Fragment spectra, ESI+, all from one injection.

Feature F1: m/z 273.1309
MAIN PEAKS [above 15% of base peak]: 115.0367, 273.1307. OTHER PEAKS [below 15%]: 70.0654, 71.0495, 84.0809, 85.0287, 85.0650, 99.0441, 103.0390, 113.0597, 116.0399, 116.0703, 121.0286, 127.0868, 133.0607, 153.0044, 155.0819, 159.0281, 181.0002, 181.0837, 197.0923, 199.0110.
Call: Best ion formula, uncertain: C11H22NaO6+. Estimated probability 0.69. tR 33 s.
Assigned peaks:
273.1307: C11H22NaO6+ precursor
181.0837: C8H14NaO3+ loss of C3H8O3
121.0286: C7H5O2+ loss of C4H17NaO4
115.0367: C3H8NaO3+ loss of C8H14O3
113.0597: C6H9O2+ loss of C5H13NaO4
99.0441: C5H7O2+ loss of C6H15NaO4
85.0287: C4H5O2+ loss of C7H17NaO4

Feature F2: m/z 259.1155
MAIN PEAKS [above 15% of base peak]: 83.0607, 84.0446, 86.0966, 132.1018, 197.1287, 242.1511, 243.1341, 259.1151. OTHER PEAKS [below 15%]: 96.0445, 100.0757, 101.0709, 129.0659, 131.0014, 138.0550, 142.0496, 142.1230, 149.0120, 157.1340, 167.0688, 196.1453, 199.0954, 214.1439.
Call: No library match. Formula: undetermined. Neutral losses: C2H4O2 to 199.0954. By mass alone: 101.0709 C4H9N2O+, 86.0966 C5H12N+, 84.0446 C4H6NO+, 83.0607 C4H7N2+. Often a marker: 86.0966 (leucine or isoleucine immonium), 84.0446 (glutamate or glutamine fragment); isomers are possible. tR 33 s.

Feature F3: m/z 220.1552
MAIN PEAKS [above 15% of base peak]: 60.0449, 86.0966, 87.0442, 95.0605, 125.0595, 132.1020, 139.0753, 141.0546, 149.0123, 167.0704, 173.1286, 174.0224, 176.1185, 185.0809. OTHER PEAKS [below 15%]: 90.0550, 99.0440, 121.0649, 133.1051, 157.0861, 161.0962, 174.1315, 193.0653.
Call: Best ion formula, uncertain: C10H22NO4+. Estimated probability 0.53. tR 34 s.
Assigned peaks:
157.0861: C8H13O3+ loss of C2H9NO
139.0753: C8H11O2+ loss of C2H11NO2
132.1020: C6H14NO2+ loss of C4H8O2
125.0595: C7H9O2+ loss of C3H13NO2
121.0649: C8H9O+ loss of C2H13NO3
99.0440: C5H7O2+ loss of C5H15NO2
90.0550: C3H8NO2+ loss of C7H14O2
87.0442: C4H7O2+ loss of C6H15NO2
86.0966: C5H12N+ loss of C5H10O4
60.0449: C2H6NO+ loss of C8H16O3

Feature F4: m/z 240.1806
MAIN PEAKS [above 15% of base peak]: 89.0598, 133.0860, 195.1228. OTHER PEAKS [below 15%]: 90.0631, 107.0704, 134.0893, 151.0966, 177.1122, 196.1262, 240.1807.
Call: Likely 3,6,9,12-Tetraoxatetradecan-1-ol, CCOCCOCCOCCOCCO (C10H22O5, [M+NH4]+). Estimated probability 0.73. tR 34 s.
Candidates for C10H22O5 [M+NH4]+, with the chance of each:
3,6,9,12-Tetraoxatetradecan-1-ol, CCOCCOCCOCCOCCO (73%)
not listed (27%)
Assigned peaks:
240.1807: C10H26NO5+ precursor
195.1228: C8H19O5+ loss of C2H7N
177.1122: C8H17O4+ loss of C2H9NO
151.0966: C6H15O4+ (piece *OCCOCCOCCO)
107.0704: C4H11O3+ (piece *OCCOCCO)
89.0598: C4H9O2+ loss of C6H17NO3

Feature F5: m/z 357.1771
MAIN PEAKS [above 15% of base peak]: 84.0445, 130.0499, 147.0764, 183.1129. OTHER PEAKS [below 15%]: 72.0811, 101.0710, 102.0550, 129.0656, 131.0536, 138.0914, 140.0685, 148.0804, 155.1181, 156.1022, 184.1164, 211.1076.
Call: Likely formula C15H24N4O6 ([M+H]+, ion C15H25N4O6+). Estimated probability 0.89. tR 34 s.
Candidates, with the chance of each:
CC(C)C(NC(=O)C1CCC(=O)N1)C(=O)NC(CCC(N)=O)C(=O)O as [M+H]+ (in silico) (15%)
Glu-Val-Gln, CC(C)C(NC(=O)C(N)CCC(=O)O)C(=O)NC(CCC(N)=O)C(=O)O as [M+H-H2O]+ (8%)
not listed (77%)
Assigned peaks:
211.1076: C10H15N2O3+ loss of C5H10N2O3
183.1129: C9H15N2O2+ loss of C6H10N2O4
147.0764: C5H11N2O3+
130.0499: C5H8NO3+
102.0550: C4H8NO2+
101.0710: C4H9N2O+
84.0445: C4H6NO+
72.0811: C4H10N+

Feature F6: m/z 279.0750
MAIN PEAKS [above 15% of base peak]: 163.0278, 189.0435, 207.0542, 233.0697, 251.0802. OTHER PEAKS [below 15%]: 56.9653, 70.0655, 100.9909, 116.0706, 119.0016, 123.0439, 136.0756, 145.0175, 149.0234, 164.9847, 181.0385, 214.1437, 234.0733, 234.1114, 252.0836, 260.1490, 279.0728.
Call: Likely metal adduct ion. Estimated probability 0.60. tR 35 s.

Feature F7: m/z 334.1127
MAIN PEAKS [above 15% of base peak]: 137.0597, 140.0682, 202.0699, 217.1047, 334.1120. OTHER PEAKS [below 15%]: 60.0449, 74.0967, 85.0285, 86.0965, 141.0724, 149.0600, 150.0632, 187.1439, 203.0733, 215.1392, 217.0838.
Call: Likely formula C12H17N5O5 ([M+Na]+, ion C12H17N5NaO5+). This scan alone may not settle the call. Estimated probability 0.85. tR 38 s.
Candidates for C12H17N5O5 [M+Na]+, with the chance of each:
N2,N2-Dimethylguanosine, CN(C)c1nc2c(ncn2C2OC(CO)C(O)C2O)c(=O)[nH]1 (30%)
CCNc1nc2c(ncn2C2OC(CO)C(O)C2O)c(=O)[nH]1 (4%)
not listed (66%)
Assigned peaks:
334.1120: C12H17N5NaO5+ precursor
217.1047: C9H14N4NaO+ loss of C3H3NO4
202.0699: C7H9N5NaO+ loss of C5H8O4
149.0600: C9H9O2+ loss of C3H8N5NaO3
140.0682: C5H11NNaO2+ loss of C7H6N4O3
137.0597: C8H9O2+ loss of C4H8N5NaO3

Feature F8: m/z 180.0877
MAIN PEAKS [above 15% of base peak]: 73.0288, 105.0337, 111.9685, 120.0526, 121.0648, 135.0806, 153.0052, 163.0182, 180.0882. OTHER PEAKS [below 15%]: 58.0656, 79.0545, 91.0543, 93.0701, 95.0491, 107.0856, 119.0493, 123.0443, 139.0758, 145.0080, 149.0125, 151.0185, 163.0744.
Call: Best ion formula, uncertain: C7H10N5O+. This scan alone may not settle the call. tR 38 s.

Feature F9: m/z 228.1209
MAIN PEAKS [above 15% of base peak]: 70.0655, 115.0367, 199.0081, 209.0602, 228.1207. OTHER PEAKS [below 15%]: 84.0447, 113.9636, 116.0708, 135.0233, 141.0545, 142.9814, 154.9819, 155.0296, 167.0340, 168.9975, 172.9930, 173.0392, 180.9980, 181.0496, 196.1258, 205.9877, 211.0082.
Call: Best ion formula, uncertain: C9H19NNaO4+. This scan alone may not settle the call. tR 39 s.

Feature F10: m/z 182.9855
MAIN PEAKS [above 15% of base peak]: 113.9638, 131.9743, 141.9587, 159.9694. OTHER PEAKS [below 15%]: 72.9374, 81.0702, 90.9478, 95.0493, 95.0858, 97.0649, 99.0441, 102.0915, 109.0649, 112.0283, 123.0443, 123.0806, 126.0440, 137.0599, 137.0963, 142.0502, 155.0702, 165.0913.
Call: Probably not a sample metabolite as such: iron adduct ion, FeC5H7N2O2+. This scan alone may not settle the call. Estimated probability 0.92. tR 40 s.

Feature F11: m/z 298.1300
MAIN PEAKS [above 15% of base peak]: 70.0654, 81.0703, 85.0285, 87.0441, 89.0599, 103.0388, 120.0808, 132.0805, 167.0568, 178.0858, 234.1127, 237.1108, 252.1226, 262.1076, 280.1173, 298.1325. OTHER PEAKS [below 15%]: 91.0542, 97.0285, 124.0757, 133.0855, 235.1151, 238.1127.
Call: Likely formula C14H19NO6 ([M+H]+, ion C14H20NO6+). Estimated probability 0.74. tR 41 s.
Candidates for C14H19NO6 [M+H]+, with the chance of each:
O=C(O)C(Cc1ccccc1)NCC(=O)C(O)C(O)CO (7%)
O=C(O)C(Cc1ccccc1)NCC1(O)OCC(O)C1O (5%)
not listed (88%)
Assigned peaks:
280.1173: C14H18NO5+ loss of H2O
262.1076: C14H16NO4+ loss of 2 H2O
252.1226: C13H18NO4+ loss of CH2O2
237.1108: C13H17O4+ loss of CH3NO2
234.1127: C13H16NO3+ loss of CH2O2 + H2O
178.0858: C10H12NO2+ loss of C4H8O4
167.0568: C8H9NO3+•
132.0805: C9H10N+ loss of C5H10O6
124.0757: C7H10NO+ loss of C7H10O5
120.0808: C8H10N+ loss of C6H10O6
103.0388: C4H7O3+ loss of C10H13NO3
97.0285: C5H5O2+
91.0542: C7H7+
89.0599: C4H9O2+
87.0441: C4H7O2+
85.0285: C4H5O2+
81.0703: C6H9+
70.0654: C4H8N+

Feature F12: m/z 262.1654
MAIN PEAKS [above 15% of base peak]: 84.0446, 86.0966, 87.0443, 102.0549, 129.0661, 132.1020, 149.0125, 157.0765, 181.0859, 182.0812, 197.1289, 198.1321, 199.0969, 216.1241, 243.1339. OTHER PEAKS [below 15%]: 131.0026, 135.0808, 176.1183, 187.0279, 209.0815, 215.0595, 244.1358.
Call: Best ion formula, uncertain: C12H24NO5+. This scan alone may not settle the call. Estimated probability 0.82. tR 42 s.
Assigned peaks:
216.1241: C10H18NO4+ loss of C2H6O
199.0969: C10H15O4+ loss of C2H9NO
182.0812: C9H12NO3+ loss of C3H12O2
181.0859: C10H13O3+ loss of C2H11NO2
135.0808: C9H11O+ loss of C3H13NO4
132.1020: C6H14NO2+ loss of C6H10O3
102.0549: C4H8NO2+ loss of C8H16O3
87.0443: C4H7O2+ loss of C8H17NO3
86.0966: C5H12N+ loss of C7H12O5
84.0446: C4H6NO+ loss of C8H18O4

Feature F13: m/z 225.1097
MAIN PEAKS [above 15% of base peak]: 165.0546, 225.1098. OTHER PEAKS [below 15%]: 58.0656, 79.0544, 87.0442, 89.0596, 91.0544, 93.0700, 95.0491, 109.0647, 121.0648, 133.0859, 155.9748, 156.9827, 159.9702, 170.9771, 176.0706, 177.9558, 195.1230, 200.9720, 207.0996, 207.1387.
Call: Likely formula C10H18O4 ([M+Na]+, ion C10H18NaO4+). Estimated probability 0.80. tR 42 s.
Candidates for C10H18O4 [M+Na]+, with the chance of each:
Sebacic acid, O=C(O)CCCCCCCCC(=O)O (12%)
not listed (88%)
Assigned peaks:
225.1098: C10H18NaO4+ precursor
207.0996: C10H16NaO3+ loss of H2O
133.0859: C6H13O3+ loss of C4H5NaO
121.0648: C8H9O+ loss of C2H9NaO3
109.0647: C7H9O+ loss of C3H9NaO3
95.0491: C6H7O+ loss of C4H11NaO3
93.0700: C7H9+ loss of C3H9NaO4
91.0544: C7H7+ loss of C3H11NaO4
89.0596: C4H9O2+ loss of C6H9NaO2
87.0442: C4H7O2+ loss of C6H11NaO2
79.0544: C6H7+ loss of C4H11NaO4

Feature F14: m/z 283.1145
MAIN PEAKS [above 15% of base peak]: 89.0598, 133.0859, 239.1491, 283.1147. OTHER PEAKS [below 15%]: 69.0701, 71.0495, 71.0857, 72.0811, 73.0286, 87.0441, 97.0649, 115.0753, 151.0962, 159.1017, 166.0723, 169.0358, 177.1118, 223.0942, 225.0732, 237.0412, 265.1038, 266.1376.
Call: Best ion formula, uncertain: C12H20NaO6+. Estimated probability 0.52. tR 42 s.
Assigned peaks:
283.1147: C12H20NaO6+ precursor
151.0962: C6H15O4+ loss of C6H5NaO2
133.0859: C6H13O3+ loss of C6H7NaO3
115.0753: C6H11O2+ loss of C6H9NaO4
97.0649: C6H9O+ loss of C6H11NaO5
89.0598: C4H9O2+ loss of C8H11NaO4
87.0441: C4H7O2+ loss of C8H13NaO4
73.0286: C3H5O2+
71.0495: C4H7O+

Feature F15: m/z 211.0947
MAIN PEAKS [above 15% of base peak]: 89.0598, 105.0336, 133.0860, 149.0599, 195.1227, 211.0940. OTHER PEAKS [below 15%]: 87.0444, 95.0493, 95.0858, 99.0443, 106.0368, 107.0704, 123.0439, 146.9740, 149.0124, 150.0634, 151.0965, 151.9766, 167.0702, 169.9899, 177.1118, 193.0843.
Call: Best ion formula, uncertain: C9H16NaO4+. This ion alone may not settle the call. tR 43 s.

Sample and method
Species: Homo sapiens
Acquired on: Q Exactive
Material: feces
Time: day 3
Method: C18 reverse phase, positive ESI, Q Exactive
Extract: ethanol-water (9:1)
